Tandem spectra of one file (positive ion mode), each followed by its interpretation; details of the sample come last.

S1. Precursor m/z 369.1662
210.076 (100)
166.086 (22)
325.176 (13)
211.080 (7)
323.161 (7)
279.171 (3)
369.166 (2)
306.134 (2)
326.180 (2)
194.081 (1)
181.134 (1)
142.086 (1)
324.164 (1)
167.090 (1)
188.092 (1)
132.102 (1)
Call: Neutral losses: CO2 to 325.176, C8H13NO5 to 166.086. Ion C17H25N2O7+, likely [M+H]+ of C17H24N2O7; structure open. Class: Carboxylic acids and derivatives. Estimated probability 0.89. Retention time: 3.8 min.

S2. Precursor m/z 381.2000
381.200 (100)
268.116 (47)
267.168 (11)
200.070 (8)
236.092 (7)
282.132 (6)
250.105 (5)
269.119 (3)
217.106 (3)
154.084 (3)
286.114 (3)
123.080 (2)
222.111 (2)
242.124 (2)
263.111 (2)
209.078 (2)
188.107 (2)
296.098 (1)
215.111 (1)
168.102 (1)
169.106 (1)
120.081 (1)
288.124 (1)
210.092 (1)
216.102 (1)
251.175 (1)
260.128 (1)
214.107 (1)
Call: Ion C17H30N2NaO6+, likely [M+Na]+ of C17H30N2O6; structure open. This scan alone may not settle the call. Estimated probability 0.79. Retention time: 4.2 min.

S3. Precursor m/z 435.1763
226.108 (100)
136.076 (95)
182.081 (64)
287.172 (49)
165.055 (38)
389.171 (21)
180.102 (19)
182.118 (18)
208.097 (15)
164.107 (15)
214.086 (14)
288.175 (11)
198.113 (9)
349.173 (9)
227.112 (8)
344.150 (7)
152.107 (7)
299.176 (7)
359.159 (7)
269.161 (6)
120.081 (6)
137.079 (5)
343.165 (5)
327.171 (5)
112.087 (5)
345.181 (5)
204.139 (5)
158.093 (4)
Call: Neutral losses: CH2O2 to 389.171. Ion C21H27N2O8+, likely [M+H]+ of C21H26N2O8; structure open. Class: Carboxylic acids and derivatives. Estimated probability 0.89. Retention time: 4.1 min.

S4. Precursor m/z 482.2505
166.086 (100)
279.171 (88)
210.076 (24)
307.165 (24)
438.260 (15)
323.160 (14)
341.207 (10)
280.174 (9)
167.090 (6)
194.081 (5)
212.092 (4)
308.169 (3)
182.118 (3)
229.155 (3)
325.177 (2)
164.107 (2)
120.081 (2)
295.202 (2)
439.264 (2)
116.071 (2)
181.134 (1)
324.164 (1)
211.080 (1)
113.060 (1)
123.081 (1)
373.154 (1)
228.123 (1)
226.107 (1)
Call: Neutral losses: CO2 to 438.260, C8H13NO5 to 279.171. Ranked ion formulas (unconfirmed): C23H36N3O8+ 0.20. Retention time: 4.4 min.

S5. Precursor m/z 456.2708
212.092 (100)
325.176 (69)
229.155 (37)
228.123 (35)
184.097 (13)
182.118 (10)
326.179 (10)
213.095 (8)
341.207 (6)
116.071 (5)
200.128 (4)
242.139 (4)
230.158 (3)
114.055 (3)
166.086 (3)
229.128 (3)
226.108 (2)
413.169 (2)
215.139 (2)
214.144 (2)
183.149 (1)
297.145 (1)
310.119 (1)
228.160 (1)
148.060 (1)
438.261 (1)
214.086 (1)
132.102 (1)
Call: Ion C22H38N3O7+, likely [M+H]+ of C22H37N3O7; structure open. Class: Carboxylic acids and derivatives. Estimated probability 0.88. Retention time: 4.2 min.

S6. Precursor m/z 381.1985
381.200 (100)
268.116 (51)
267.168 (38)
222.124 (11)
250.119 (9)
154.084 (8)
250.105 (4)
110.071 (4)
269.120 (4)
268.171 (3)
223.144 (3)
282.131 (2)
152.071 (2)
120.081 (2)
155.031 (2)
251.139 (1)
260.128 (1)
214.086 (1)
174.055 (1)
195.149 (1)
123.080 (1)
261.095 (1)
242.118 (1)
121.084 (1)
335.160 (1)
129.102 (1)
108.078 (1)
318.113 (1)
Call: Ion C17H30N2NaO6+, likely [M+Na]+ of C17H30N2O6; structure open. This scan alone may not settle the call. Estimated probability 0.79. Retention time: 3.9 min.
Possible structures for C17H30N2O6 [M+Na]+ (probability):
CC(C)CC(NC(=O)C(CC(C)C)NC(=O)CCCC(=O)O)C(=O)O (in silico) 0.10
not listed 0.90

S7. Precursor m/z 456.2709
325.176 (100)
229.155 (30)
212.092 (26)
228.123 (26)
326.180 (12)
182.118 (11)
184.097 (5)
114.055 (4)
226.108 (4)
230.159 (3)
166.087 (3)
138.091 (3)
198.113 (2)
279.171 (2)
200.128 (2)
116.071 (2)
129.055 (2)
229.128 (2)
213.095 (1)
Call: Ion C22H38N3O7+, likely [M+H]+ of C22H37N3O7; structure open. Estimated probability 0.89. Retention time: 4.5 min.

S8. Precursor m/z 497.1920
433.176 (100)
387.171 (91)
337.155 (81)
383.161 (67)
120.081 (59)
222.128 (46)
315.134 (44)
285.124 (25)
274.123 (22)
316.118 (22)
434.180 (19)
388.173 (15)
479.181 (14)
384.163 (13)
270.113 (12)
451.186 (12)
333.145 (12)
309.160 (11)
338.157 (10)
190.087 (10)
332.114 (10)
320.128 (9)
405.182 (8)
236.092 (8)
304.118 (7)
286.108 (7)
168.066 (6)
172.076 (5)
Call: Neutral losses: H2O to 479.181, CH2O2 to 451.186, CH2O2 + H2O to 433.176. Ion formula probably C26H29N2O8+. Class: Carboxylic acids and derivatives. This scan alone may not settle the call. Estimated probability 0.78. Retention time: 4.3 min.

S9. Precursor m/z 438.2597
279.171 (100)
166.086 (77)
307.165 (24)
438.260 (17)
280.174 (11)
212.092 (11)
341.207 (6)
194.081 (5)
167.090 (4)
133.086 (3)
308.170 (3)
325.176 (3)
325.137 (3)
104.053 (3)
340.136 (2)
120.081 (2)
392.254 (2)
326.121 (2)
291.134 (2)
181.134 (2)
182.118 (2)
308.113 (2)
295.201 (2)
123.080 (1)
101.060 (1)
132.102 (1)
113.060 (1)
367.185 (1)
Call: Ion C22H36N3O6+, likely [M+H]+ of C22H35N3O6; structure open. Estimated probability 0.78. Retention time: 4.1 min.

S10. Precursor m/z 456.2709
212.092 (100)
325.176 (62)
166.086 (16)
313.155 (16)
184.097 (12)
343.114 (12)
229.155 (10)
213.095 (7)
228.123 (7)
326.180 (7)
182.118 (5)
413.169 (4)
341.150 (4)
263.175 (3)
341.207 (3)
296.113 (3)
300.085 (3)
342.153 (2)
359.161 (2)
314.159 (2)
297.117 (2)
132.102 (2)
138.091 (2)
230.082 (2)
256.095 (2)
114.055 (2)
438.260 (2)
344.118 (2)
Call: Ion C22H38N3O7+, likely [M+H]+ of C22H37N3O7; structure open. Estimated probability 0.85. Retention time: 3.9 min.

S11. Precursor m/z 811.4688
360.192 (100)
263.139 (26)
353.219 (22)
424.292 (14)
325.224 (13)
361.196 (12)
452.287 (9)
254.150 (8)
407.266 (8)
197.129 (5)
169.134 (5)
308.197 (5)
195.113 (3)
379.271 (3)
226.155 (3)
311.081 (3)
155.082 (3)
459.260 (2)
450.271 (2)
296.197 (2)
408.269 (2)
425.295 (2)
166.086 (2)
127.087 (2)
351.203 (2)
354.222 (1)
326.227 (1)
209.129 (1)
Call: Ion formula probably C41H63N8O9+. Estimated probability 0.76. Retention time: 3.8 min.

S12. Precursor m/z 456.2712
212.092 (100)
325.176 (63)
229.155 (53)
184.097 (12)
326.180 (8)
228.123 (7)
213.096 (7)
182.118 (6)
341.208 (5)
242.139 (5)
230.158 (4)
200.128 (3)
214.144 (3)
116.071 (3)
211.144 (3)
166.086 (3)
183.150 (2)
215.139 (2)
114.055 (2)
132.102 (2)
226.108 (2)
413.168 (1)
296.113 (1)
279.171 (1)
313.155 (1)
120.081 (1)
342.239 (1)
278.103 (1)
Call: Ion C22H38N3O7+, likely [M+H]+ of C22H37N3O7; structure open. Class: Carboxylic acids and derivatives. Estimated probability 0.88. Retention time: 4.0 min.

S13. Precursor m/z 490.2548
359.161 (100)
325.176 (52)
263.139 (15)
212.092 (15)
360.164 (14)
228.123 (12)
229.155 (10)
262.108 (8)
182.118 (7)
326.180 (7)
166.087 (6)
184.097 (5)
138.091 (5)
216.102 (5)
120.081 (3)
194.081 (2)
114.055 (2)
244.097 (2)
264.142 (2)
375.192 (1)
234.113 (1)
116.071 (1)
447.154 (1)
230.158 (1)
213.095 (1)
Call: Ion C25H36N3O7+, likely [M+H]+ of C25H35N3O7; structure open. Estimated probability 0.89. Retention time: 4.3 min.

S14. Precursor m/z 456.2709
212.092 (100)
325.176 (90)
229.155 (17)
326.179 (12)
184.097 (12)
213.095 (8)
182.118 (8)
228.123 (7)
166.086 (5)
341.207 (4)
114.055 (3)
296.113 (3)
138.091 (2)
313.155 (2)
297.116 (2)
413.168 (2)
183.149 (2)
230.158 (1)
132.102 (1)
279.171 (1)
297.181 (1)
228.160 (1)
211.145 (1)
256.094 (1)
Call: Fragment formulas: 325.176 C16H25N2O5+, 212.092 C10H14NO4+. Ion C22H38N3O7+, likely [M+H]+ of C22H37N3O7; structure open. Estimated probability 0.88. Retention time: 4.0 min.

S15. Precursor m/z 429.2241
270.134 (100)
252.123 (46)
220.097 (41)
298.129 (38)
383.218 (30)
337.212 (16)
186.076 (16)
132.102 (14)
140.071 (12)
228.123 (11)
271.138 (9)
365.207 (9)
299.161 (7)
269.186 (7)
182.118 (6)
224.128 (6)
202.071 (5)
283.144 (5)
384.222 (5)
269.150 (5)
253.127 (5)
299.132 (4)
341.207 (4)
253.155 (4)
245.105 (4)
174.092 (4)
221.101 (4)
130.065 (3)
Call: Neutral losses: CH2O2 to 383.218. Ion C20H33N2O8+, likely [M+H]+ of C20H32N2O8; structure open. Class: Carboxylic acids and derivatives. Estimated probability 0.85. Retention time: 3.9 min.

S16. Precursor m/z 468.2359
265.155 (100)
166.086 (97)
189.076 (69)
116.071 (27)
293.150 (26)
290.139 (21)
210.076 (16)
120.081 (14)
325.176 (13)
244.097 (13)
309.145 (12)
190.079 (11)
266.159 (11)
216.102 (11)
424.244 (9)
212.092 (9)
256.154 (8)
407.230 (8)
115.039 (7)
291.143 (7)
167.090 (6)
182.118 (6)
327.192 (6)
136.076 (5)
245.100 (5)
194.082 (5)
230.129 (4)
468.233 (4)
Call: Ion formula probably C22H34N3O8+. This scan alone may not settle the call. Estimated probability 0.57. Retention time: 4.0 min.

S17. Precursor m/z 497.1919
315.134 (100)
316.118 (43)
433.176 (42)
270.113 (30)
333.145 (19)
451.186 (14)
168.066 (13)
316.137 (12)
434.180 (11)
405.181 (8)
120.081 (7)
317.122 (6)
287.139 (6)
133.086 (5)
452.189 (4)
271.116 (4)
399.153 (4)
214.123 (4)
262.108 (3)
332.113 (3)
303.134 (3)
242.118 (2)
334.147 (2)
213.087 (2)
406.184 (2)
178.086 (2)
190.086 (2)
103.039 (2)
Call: Neutral losses: CH2O2 to 451.186, CH2O2 + H2O to 433.176. Ion C26H29N2O8+, likely [M+H]+ of C26H28N2O8; structure open. Class: Carboxylic acids and derivatives. Estimated probability 0.86. Retention time: 4.3 min.

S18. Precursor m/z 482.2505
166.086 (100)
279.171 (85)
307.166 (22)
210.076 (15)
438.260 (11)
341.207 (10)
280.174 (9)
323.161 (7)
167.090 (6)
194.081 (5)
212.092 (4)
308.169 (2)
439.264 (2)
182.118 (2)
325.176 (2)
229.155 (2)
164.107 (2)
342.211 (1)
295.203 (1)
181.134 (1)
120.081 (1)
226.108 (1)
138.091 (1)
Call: Neutral losses: CO2 to 438.260, C8H13NO5 to 279.171. Ranked ion formulas (unconfirmed): C23H36N3O8+ 0.10. Retention time: 4.4 min.

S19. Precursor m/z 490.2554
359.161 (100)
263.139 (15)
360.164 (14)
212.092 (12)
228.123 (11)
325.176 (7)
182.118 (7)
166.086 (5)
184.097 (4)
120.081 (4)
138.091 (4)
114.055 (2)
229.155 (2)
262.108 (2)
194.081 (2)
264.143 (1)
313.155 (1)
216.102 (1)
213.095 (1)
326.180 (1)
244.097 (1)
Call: Peaks explained: 359.161 C19H23N2O5+, 263.139 C14H19N2O3+. Ion C25H36N3O7+, likely [M+H]+ of C25H35N3O7; structure open. Estimated probability 0.89. Retention time: 4.4 min.

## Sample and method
Organism or sample type: Pseudomonas sp. GM60
MS platform: Q Exactive
Study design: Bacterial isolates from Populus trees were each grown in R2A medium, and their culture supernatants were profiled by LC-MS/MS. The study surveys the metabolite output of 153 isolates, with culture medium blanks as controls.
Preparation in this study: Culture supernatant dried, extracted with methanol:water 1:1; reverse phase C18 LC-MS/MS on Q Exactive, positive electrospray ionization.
Strain: Pseudomonas sp. GM60
Method: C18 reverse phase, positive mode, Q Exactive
Material: culture supernatant
Extract: methanol-water (1:1)
Medium: R2A
Dataset: Populus trees 153 microbial isolates
